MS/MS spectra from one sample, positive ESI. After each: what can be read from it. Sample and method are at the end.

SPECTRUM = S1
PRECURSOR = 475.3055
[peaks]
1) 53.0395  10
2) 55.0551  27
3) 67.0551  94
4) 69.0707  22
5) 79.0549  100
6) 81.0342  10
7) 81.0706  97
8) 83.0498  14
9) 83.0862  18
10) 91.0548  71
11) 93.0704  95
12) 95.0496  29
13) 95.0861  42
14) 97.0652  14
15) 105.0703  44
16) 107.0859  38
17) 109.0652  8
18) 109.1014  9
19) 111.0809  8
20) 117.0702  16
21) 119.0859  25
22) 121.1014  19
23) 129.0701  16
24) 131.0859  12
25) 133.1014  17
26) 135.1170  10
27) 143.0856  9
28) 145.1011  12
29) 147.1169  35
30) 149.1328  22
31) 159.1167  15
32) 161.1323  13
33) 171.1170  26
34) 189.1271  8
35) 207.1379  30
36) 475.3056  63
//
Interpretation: Best ion formula, uncertain: C28H43O6+. Confidence 0.59. Energy setting: 27.5.
Assigned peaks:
- 53.0395: C4H5+
- 55.0551: C4H7+
- 67.0551: C5H7+
- 69.0707: C5H9+
- 79.0549: C6H7+
- 81.0342: C5H5O+
- 81.0706: C6H9+
- 83.0498: C5H7O+
- 83.0862: C6H11+
- 91.0548: C7H7+
- 93.0704: C7H9+
- 95.0496: C6H7O+
- 95.0861: C7H11+
- 97.0652: C6H9O+
- 105.0703: C8H9+
- 107.0859: C8H11+
- 109.0652: C7H9O+
- 109.1014: C8H13+
- 111.0809: C7H11O+
- 117.0702: C9H9+
- 119.0859: C9H11+
- 121.1014: C9H13+
- 129.0701: C10H9+
- 131.0859: C10H11+
- 133.1014: C10H13+
- 135.1170: C10H15+
- 143.0856: C11H11+
- 145.1011: C11H13+
- 147.1169: C11H15+
- 149.1328: C11H17+
- 159.1167: C12H15+
- 161.1323: C12H17+
- 171.1170: C13H15+
- 189.1271: C13H17O+
- 207.1379: C13H19O2+
- 475.3056: C28H43O6+ (precursor)

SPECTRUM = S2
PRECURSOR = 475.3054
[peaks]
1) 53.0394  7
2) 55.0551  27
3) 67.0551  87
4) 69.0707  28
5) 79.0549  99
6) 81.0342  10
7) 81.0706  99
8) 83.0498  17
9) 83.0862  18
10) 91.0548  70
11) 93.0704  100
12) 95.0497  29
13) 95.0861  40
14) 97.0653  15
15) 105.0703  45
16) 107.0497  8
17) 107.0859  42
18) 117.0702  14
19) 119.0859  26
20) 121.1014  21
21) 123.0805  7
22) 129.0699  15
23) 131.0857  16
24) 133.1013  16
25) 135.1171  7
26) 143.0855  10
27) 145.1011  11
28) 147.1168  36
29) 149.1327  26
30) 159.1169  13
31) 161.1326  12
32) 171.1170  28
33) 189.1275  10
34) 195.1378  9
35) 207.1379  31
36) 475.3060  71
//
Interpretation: Best ion formula, uncertain: C28H43O6+. Confidence 0.59. Energy setting: 27.5.
Assigned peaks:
- 53.0394: C4H5+
- 55.0551: C4H7+
- 67.0551: C5H7+
- 69.0707: C5H9+
- 79.0549: C6H7+
- 81.0342: C5H5O+
- 81.0706: C6H9+
- 83.0498: C5H7O+
- 83.0862: C6H11+
- 91.0548: C7H7+
- 93.0704: C7H9+
- 95.0497: C6H7O+
- 95.0861: C7H11+
- 97.0653: C6H9O+
- 105.0703: C8H9+
- 107.0497: C7H7O+
- 107.0859: C8H11+
- 117.0702: C9H9+
- 119.0859: C9H11+
- 121.1014: C9H13+
- 123.0805: C8H11O+
- 129.0699: C10H9+
- 131.0857: C10H11+
- 133.1013: C10H13+
- 135.1171: C10H15+
- 143.0855: C11H11+
- 145.1011: C11H13+
- 147.1168: C11H15+
- 149.1327: C11H17+
- 159.1169: C12H15+
- 161.1326: C12H17+
- 171.1170: C13H15+
- 189.1275: C13H17O+
- 195.1378: C12H19O2+
- 207.1379: C13H19O2+
- 475.3060: C28H43O6+ (precursor)

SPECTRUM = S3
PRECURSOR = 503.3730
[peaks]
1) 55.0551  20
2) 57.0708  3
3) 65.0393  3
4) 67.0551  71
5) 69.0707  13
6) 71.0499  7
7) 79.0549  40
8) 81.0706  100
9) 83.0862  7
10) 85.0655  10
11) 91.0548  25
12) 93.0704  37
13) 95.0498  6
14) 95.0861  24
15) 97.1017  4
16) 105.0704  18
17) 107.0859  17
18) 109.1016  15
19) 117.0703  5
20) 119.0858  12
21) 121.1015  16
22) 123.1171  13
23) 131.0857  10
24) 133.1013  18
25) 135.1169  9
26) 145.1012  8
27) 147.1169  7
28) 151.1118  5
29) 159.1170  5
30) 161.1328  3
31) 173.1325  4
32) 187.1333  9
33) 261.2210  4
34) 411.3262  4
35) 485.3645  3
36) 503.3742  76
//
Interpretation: Best ion formula, uncertain: C31H51O5+. Confidence 0.77. Energy setting: 27.5.
Assigned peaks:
- 55.0551: C4H7+
- 67.0551: C5H7+
- 69.0707: C5H9+
- 71.0499: C4H7O+
- 79.0549: C6H7+
- 81.0706: C6H9+
- 83.0862: C6H11+
- 85.0655: C5H9O+
- 91.0548: C7H7+
- 93.0704: C7H9+
- 95.0498: C6H7O+
- 95.0861: C7H11+
- 105.0704: C8H9+
- 107.0859: C8H11+
- 109.1016: C8H13+
- 117.0703: C9H9+
- 119.0858: C9H11+
- 121.1015: C9H13+
- 123.1171: C9H15+
- 131.0857: C10H11+
- 133.1013: C10H13+
- 135.1169: C10H15+
- 145.1012: C11H13+
- 147.1169: C11H15+
- 151.1118: C10H15O+
- 159.1170: C12H15+
- 173.1325: C13H17+
- 187.1333: C10H19O3+
- 261.2210: C18H29O+
- 503.3742: C31H51O5+ (precursor)

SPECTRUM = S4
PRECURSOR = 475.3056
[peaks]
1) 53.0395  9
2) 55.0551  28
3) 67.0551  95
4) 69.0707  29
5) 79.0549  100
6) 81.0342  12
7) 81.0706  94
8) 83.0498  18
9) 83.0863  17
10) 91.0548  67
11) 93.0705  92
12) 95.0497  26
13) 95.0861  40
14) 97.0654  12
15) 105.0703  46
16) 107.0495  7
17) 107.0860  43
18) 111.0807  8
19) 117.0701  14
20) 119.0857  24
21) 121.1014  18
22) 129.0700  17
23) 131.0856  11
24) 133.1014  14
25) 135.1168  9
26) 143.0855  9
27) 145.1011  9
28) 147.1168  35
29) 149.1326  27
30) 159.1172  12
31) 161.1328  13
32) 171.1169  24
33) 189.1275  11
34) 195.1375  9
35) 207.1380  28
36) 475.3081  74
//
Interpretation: Best ion formula, uncertain: C28H43O6+. Confidence 0.59. Energy setting: 27.5.
Assigned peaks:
- 53.0395: C4H5+
- 55.0551: C4H7+
- 67.0551: C5H7+
- 69.0707: C5H9+
- 79.0549: C6H7+
- 81.0342: C5H5O+
- 81.0706: C6H9+
- 83.0498: C5H7O+
- 83.0863: C6H11+
- 91.0548: C7H7+
- 93.0705: C7H9+
- 95.0497: C6H7O+
- 95.0861: C7H11+
- 97.0654: C6H9O+
- 105.0703: C8H9+
- 107.0495: C7H7O+
- 107.0860: C8H11+
- 111.0807: C7H11O+
- 117.0701: C9H9+
- 119.0857: C9H11+
- 121.1014: C9H13+
- 129.0700: C10H9+
- 131.0856: C10H11+
- 133.1014: C10H13+
- 135.1168: C10H15+
- 143.0855: C11H11+
- 145.1011: C11H13+
- 147.1168: C11H15+
- 149.1326: C11H17+
- 159.1172: C12H15+
- 161.1328: C12H17+
- 171.1169: C13H15+
- 189.1275: C13H17O+
- 195.1375: C12H19O2+
- 207.1380: C13H19O2+
- 475.3081: C28H43O6+ (precursor)

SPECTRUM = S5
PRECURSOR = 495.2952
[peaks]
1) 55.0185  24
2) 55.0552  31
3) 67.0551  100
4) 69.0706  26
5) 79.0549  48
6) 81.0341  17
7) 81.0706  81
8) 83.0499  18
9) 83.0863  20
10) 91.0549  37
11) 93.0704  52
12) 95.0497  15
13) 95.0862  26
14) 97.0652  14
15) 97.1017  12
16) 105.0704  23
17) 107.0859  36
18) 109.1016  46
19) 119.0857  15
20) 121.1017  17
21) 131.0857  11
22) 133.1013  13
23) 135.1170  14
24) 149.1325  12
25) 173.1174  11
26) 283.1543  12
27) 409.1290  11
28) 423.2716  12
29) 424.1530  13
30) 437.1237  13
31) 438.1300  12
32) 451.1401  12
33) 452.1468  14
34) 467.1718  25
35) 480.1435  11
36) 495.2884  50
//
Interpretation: Best ion formula, uncertain: C27H43O8+. Confidence 0.81. Energy setting: 27.5.
Assigned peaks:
- 55.0185: C3H3O+
- 55.0552: C4H7+
- 67.0551: C5H7+
- 69.0706: C5H9+
- 79.0549: C6H7+
- 81.0341: C5H5O+
- 81.0706: C6H9+
- 83.0499: C5H7O+
- 83.0863: C6H11+
- 91.0549: C7H7+
- 93.0704: C7H9+
- 95.0497: C6H7O+
- 95.0862: C7H11+
- 97.0652: C6H9O+
- 97.1017: C7H13+
- 105.0704: C8H9+
- 107.0859: C8H11+
- 109.1016: C8H13+
- 119.0857: C9H11+
- 121.1017: C9H13+
- 131.0857: C10H11+
- 133.1013: C10H13+
- 135.1170: C10H15+
- 149.1325: C11H17+
- 173.1174: C9H17O3+
- 283.1543: C15H23O5+

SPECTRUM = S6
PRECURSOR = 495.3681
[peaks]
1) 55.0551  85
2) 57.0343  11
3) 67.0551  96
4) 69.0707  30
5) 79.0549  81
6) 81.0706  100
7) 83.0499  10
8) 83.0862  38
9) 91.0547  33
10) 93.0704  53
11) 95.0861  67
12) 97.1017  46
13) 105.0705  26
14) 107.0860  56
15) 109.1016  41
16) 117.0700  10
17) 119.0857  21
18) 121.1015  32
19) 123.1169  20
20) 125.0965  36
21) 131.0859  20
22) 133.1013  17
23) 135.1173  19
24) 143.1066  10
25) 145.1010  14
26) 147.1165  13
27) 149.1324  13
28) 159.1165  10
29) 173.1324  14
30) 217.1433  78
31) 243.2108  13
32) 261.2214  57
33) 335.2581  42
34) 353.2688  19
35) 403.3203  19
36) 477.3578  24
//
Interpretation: Best ion formula, uncertain: C29H51O6+. Energy setting: 27.5.
Assigned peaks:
- 55.0551: C4H7+
- 57.0343: C3H5O+
- 67.0551: C5H7+
- 69.0707: C5H9+
- 79.0549: C6H7+
- 81.0706: C6H9+
- 83.0499: C5H7O+
- 83.0862: C6H11+
- 91.0547: C7H7+
- 93.0704: C7H9+
- 95.0861: C7H11+
- 97.1017: C7H13+
- 105.0705: C8H9+
- 107.0860: C8H11+
- 109.1016: C8H13+
- 117.0700: C9H9+
- 119.0857: C9H11+
- 121.1015: C9H13+
- 123.1169: C9H15+
- 125.0965: C8H13O+
- 131.0859: C10H11+
- 133.1013: C10H13+
- 135.1173: C10H15+
- 143.1066: C8H15O2+
- 145.1010: C11H13+
- 147.1165: C11H15+
- 149.1324: C11H17+
- 159.1165: C12H15+
- 173.1324: C13H17+
- 217.1433: C11H21O4+
- 243.2108: C18H27+
- 261.2214: C18H29O+
- 335.2581: C21H35O3+
- 353.2688: C21H37O4+
- 403.3203: C26H43O3+ loss of C3H8O3
- 477.3578: C29H49O5+ loss of H2O

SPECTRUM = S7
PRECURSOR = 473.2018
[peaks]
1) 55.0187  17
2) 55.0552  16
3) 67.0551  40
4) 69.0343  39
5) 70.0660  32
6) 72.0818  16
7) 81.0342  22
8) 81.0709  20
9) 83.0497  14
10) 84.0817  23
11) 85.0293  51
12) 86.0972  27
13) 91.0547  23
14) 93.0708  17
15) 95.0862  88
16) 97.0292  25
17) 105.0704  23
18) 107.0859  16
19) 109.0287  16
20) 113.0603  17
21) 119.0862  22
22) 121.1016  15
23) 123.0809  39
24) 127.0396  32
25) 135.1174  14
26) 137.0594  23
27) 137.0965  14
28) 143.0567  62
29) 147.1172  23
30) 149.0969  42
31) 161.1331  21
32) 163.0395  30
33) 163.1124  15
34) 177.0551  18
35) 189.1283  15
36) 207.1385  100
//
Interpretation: Neutral losses: C12H20O10 to 149.0969. Fragments with one fitting formula: 163.1124 C11H15O+, 161.1331 C12H17+, 147.1172 C11H15+, 137.0965 C9H13O+, 135.1174 C10H15+, 127.0396 C6H7O3+, 123.0809 C8H11O+, 121.1016 C9H13+, 113.0603 C6H9O2+, 109.0287 C6H5O2+, 107.0859 C8H11+, 105.0704 C8H9+, 91.0547 C7H7+, 83.0497 C5H7O+. Possible markers: 91.0547 (benzyl or tropylium). No formula scored well. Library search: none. Energy setting: 27.5.

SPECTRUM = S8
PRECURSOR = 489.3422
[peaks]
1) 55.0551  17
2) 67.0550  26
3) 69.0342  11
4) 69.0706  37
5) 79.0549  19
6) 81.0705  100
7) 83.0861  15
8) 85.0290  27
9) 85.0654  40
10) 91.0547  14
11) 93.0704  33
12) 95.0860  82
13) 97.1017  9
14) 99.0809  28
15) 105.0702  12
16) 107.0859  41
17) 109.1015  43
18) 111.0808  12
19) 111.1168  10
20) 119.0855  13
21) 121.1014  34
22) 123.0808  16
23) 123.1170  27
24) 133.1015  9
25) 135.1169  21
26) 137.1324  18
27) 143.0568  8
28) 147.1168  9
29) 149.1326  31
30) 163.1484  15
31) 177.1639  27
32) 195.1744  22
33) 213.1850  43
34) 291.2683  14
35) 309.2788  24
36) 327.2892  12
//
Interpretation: Likely formula C26H48O8 ([M+H]+, ion C26H49O8+). Confidence 0.74. Energy setting: 27.5.
Assigned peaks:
- 55.0551: C4H7+
- 67.0550: C5H7+
- 69.0342: C4H5O+
- 69.0706: C5H9+
- 79.0549: C6H7+
- 81.0705: C6H9+
- 83.0861: C6H11+
- 85.0290: C4H5O2+
- 85.0654: C5H9O+
- 91.0547: C7H7+
- 93.0704: C7H9+
- 95.0860: C7H11+
- 97.1017: C7H13+
- 99.0809: C6H11O+
- 105.0702: C8H9+
- 107.0859: C8H11+
- 109.1015: C8H13+
- 111.0808: C7H11O+
- 111.1168: C8H15+
- 119.0855: C9H11+
- 121.1014: C9H13+
- 123.0808: C8H11O+
- 123.1170: C9H15+
- 133.1015: C10H13+
- 135.1169: C10H15+
- 137.1324: C10H17+
- 147.1168: C11H15+
- 149.1326: C11H17+
- 163.1484: C12H19+
- 177.1639: C13H21+
- 195.1744: C13H23O+
- 213.1850: C13H25O2+
- 291.2683: C20H35O+
- 309.2788: C20H37O2+
- 327.2892: C20H39O3+

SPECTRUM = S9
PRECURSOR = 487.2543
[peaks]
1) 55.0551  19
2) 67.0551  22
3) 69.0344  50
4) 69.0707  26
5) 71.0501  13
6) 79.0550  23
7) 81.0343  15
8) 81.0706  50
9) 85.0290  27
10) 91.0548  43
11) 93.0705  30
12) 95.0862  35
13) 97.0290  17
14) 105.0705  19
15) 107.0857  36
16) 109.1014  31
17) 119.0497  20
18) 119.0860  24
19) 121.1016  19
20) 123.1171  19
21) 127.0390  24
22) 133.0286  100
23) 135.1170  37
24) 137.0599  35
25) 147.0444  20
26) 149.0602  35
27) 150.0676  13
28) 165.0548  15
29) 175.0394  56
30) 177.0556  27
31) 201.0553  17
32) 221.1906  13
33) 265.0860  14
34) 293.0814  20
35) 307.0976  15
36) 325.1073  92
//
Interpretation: Fragments with one fitting formula: 137.0599 C8H9O2+, 135.1170 C10H15+, 127.0390 C6H7O3+, 123.1171 C9H15+, 121.1016 C9H13+, 119.0860 C9H11+, 109.1014 C8H13+, 107.0857 C8H11+, 105.0705 C8H9+, 91.0548 C7H7+. Possible markers: 91.0548 (benzyl or tropylium). No formula scored well. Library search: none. Energy setting: 27.5.

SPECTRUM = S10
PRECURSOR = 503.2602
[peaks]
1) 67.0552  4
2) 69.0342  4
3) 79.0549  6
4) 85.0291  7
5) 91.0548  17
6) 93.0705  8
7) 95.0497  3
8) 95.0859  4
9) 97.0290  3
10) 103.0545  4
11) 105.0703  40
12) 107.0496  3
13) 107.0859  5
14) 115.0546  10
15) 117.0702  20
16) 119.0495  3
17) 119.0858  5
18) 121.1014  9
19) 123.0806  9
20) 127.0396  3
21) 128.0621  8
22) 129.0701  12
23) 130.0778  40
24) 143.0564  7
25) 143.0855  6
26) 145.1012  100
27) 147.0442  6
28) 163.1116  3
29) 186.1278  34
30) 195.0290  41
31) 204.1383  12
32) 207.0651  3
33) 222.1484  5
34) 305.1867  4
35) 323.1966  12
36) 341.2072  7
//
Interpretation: Neutral losses: C6H12O6 to 323.1966. Ranked ion formulas (unconfirmed): C23H39N2O10+ 0.64; C24H43N2O5S2+ 0.15. If C23H39N2O10+: peaks explained: 341.2072 C17H29N2O5+, 323.1966 C17H27N2O4+, 222.1484 C13H20NO2+, 204.1383 C13H18NO+, 195.0290 C9H7O5+, 186.1278 C13H16N+, 147.0442 C9H7O2+, 145.1012 C11H13+, 143.0855 C11H11+, 129.0701 C10H9+, 123.0806 C8H11O+, 121.1014 C9H13+, 119.0858 C9H11+, 117.0702 C9H9+, 115.0546 C9H7+, 107.0859 C8H11+, 105.0703 C8H9+, 93.0705 C7H9+, 91.0548 C7H7+, 85.0291 C4H5O2+, 79.0549 C6H7+, 67.0552 C5H7+. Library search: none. Energy setting: 27.5.

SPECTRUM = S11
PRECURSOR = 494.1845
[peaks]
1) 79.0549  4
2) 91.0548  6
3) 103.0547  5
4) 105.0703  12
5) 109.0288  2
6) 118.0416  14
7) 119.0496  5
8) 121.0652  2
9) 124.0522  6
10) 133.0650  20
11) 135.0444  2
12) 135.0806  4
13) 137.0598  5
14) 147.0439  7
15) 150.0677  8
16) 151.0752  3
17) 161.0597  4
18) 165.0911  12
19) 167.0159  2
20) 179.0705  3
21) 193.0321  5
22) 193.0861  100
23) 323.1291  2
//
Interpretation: Ranked ion formulas (unconfirmed): C24H32NO8S+ 0.79. If C24H32NO8S+: main product ions: 193.0861 C11H13O3+, 193.0321 C10H9O2S+, 165.0911 C10H13O2+, 161.0597 C10H9O2+, 147.0439 C9H7O2+, 137.0598 C8H9O2+, 133.0650 C9H9O+, 119.0496 C8H7O+, 105.0703 C8H9+, 103.0547 C8H7+, 91.0548 C7H7+. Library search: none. Energy setting: 27.5.

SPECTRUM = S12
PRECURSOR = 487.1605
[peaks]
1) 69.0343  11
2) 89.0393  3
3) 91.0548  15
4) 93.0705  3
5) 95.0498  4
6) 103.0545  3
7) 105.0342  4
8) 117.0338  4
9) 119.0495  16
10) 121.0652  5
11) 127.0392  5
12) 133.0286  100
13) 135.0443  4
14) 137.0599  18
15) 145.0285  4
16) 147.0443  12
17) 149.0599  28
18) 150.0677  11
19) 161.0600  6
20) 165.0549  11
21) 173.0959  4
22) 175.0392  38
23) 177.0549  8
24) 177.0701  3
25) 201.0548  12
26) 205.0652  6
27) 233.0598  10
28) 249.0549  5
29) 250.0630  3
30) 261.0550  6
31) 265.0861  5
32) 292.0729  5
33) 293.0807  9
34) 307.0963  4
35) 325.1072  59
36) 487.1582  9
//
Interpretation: Best ion formula, uncertain: C25H27O10+. Confidence 0.56. Energy setting: 27.5.
Assigned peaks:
- 69.0343: C4H5O+
- 91.0548: C7H7+
- 119.0495: C8H7O+
- 121.0652: C8H9O+
- 127.0392: C6H7O3+
- 133.0286: C8H5O2+
- 135.0443: C8H7O2+
- 137.0599: C8H9O2+
- 147.0443: C9H7O2+
- 149.0599: C9H9O2+
- 150.0677: C9H10O2+•
- 161.0600: C10H9O2+
- 165.0549: C9H9O3+
- 175.0392: C10H7O3+
- 177.0549: C10H9O3+
- 201.0548: C12H9O3+
- 205.0652: C15H9O+
- 233.0598: C16H9O2+
- 249.0549: C16H9O3+
- 261.0550: C17H9O3+
- 265.0861: C17H13O3+
- 293.0807: C18H13O4+
- 307.0963: C19H15O4+
- 325.1072: C19H17O5+
- 487.1582: C25H27O10+ (precursor)

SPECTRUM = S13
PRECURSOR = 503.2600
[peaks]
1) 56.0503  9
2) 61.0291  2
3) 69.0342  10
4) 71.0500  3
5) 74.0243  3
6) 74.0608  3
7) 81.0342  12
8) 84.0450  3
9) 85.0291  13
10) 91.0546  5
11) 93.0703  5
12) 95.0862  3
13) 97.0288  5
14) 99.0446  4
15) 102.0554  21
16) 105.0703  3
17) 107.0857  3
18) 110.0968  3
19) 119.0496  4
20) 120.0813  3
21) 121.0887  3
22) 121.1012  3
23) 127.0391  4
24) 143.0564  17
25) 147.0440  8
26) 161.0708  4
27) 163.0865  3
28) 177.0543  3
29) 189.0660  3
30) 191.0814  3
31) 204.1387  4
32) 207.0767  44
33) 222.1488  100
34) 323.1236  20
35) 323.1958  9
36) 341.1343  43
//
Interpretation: Fragments with one fitting formula: 102.0554 C4H8NO2+, 93.0703 C7H9+, 91.0546 C7H7+. No formula scored well. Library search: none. Energy setting: 27.5.

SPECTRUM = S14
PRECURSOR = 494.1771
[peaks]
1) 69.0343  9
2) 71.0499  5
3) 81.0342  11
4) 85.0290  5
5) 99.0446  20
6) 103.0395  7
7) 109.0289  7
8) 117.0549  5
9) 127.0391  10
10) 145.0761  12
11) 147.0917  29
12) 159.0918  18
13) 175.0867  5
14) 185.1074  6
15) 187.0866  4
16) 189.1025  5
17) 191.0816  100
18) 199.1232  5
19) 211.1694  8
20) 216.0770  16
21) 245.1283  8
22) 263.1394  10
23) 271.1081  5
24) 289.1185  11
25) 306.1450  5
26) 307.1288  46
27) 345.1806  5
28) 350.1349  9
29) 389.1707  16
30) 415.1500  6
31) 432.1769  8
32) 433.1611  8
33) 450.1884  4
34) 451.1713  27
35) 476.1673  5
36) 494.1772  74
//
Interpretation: Likely calcium adduct ion: CaC16H35N2O11Na+. Confidence 0.55. Energy setting: 27.5.

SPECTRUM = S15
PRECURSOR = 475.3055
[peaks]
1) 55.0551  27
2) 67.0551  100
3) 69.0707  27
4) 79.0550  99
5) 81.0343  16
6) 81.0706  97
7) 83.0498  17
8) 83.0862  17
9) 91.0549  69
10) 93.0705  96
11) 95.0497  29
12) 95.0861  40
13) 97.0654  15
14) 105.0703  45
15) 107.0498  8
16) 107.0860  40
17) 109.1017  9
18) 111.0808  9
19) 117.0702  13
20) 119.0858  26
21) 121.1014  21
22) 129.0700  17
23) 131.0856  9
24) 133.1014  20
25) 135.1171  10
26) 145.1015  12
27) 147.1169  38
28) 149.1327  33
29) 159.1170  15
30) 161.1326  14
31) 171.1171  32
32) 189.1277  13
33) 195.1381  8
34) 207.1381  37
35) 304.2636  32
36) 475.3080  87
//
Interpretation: Best ion formula, uncertain: C28H43O6+. Confidence 0.59. Energy setting: 27.5.
Assigned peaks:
- 55.0551: C4H7+
- 67.0551: C5H7+
- 69.0707: C5H9+
- 79.0550: C6H7+
- 81.0343: C5H5O+
- 81.0706: C6H9+
- 83.0498: C5H7O+
- 83.0862: C6H11+
- 91.0549: C7H7+
- 93.0705: C7H9+
- 95.0497: C6H7O+
- 95.0861: C7H11+
- 97.0654: C6H9O+
- 105.0703: C8H9+
- 107.0498: C7H7O+
- 107.0860: C8H11+
- 109.1017: C8H13+
- 111.0808: C7H11O+
- 117.0702: C9H9+
- 119.0858: C9H11+
- 121.1014: C9H13+
- 129.0700: C10H9+
- 131.0856: C10H11+
- 133.1014: C10H13+
- 135.1171: C10H15+
- 145.1015: C11H13+
- 147.1169: C11H15+
- 149.1327: C11H17+
- 159.1170: C12H15+
- 161.1326: C12H17+
- 171.1171: C13H15+
- 189.1277: C13H17O+
- 195.1381: C12H19O2+
- 207.1381: C13H19O2+
- 475.3080: C28H43O6+ (precursor)

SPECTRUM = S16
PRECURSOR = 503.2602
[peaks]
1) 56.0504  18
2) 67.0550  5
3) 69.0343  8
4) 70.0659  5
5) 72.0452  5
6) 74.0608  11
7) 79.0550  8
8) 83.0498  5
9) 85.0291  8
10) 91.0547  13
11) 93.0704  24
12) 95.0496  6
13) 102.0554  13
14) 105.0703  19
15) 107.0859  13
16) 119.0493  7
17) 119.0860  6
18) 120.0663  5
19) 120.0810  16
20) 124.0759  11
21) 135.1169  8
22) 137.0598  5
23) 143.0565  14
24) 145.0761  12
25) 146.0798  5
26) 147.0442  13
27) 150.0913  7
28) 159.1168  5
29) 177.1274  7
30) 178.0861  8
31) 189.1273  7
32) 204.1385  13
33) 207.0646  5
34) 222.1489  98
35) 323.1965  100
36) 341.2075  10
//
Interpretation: Likely formula C23H38N2O10 ([M+H]+, ion C23H39N2O10+). Confidence 0.78. Energy setting: 27.5.
Assigned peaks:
- 56.0504: C3H6N+
- 67.0550: C5H7+
- 69.0343: C4H5O+
- 70.0659: C4H8N+
- 72.0452: C3H6NO+
- 74.0608: C3H8NO+
- 79.0550: C6H7+
- 83.0498: C5H7O+
- 85.0291: C4H5O2+
- 91.0547: C7H7+
- 93.0704: C7H9+
- 95.0496: C6H7O+
- 102.0554: C4H8NO2+
- 105.0703: C8H9+
- 107.0859: C8H11+
- 119.0493: C8H7O+
- 119.0860: C9H11+
- 120.0663: C4H10NO3+
- 120.0810: C8H10N+
- 124.0759: C7H10NO+
- 135.1169: C10H15+
- 137.0598: C8H9O2+
- 145.0761: C9H9N2+
- 147.0442: C9H7O2+
- 150.0913: C9H12NO+
- 159.1168: C12H15+
- 177.1274: C12H17O+
- 178.0861: C10H12NO2+
- 189.1273: C13H17O+
- 204.1385: C13H18NO+
- 207.0646: C11H11O4+
- 222.1489: C13H20NO2+
- 323.1965: C17H27N2O4+
- 341.2075: C17H29N2O5+

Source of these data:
Species named by the depositors: Wisteria sinensis
Mass spectrometer: Q Exactive
Dataset: Reference metabolome of Wisteria sinensis, several tissues, redundant spectra removed
